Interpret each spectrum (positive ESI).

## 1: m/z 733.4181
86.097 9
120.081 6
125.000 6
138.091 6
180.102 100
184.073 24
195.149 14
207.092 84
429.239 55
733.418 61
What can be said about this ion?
Fragments with one fitting formula: 138.091 C8H12NO+, 120.081 C8H10N+, 86.097 C5H12N+. tR 472 s.

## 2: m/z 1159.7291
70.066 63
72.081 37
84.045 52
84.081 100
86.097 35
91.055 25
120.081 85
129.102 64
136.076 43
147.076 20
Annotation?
Fragments with one fitting formula: 136.076 C8H10NO+, 129.102 C6H13N2O+, 120.081 C8H10N+, 91.055 C7H7+, 86.097 C5H12N+, 84.081 C5H10N+, 84.045 C4H6NO+, 72.081 C4H10N+, 70.066 C4H8N+. Possible markers: 136.076 (tyrosine immonium), 120.081 (phenylalanine immonium), 91.055 (benzyl or tropylium). tR 478 s.

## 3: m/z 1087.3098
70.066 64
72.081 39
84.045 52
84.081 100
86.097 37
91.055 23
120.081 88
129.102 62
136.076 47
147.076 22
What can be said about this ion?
Fragments with one fitting formula: 129.102 C6H13N2O+, 120.081 C8H10N+, 91.055 C7H7+, 86.097 C5H12N+, 84.081 C5H10N+, 84.045 C4H6NO+, 72.081 C4H10N+, 70.066 C4H8N+. Possible markers: 120.081 (phenylalanine immonium), 91.055 (benzyl or tropylium), 86.097 (leucine or isoleucine immonium). tR 479 s.

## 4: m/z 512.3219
76.040 42
81.070 24 C6H9+
95.086 22 C7H11+
147.117 21 C11H15+
283.242 97
301.252 100
414.300 50
477.284 49
495.295 21
512.324 39 C27H46NO8+ precursor
Annotation?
Tentative composition C27H46NO8+. Class: Steroids and steroid derivatives. Confidence 0.84. tR 504 s.

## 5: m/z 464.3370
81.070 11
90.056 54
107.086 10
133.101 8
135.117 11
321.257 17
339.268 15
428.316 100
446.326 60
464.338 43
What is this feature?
The ion is C27H46NO5+. tR 539 s.

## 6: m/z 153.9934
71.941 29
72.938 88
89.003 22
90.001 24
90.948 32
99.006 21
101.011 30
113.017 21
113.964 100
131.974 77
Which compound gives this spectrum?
Reads as inorganic or metal-containing ion. Confidence 0.80. tR 590 s.

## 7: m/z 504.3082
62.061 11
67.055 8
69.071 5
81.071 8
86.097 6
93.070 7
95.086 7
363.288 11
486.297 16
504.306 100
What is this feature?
Fragments with one fitting formula: 95.086 C7H11+, 93.070 C7H9+, 86.097 C5H12N+, 81.071 C6H9+, 69.071 C5H9+. tR 647 s.

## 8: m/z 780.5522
60.082 8 C3H10N+
67.055 5 C5H7+
71.074 6
81.070 5 C6H9+
86.097 50 C5H12N+
95.086 4 C7H11+
125.000 23
146.982 18 C2H5NaO4P+
184.073 90
780.552 100 C42H80NNaO8P+ precursor
What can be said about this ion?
Tentative composition C42H80NNaO8P+. Another ion of the same compound would help confirm this. Confidence 0.84. tR 649 s.

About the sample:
Species: Homo sapiens
Study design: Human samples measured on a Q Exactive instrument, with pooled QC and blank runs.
Method: Q Exactive
Data set: data grenoble-08-06-2020-blabla
Tags: chu
Accession: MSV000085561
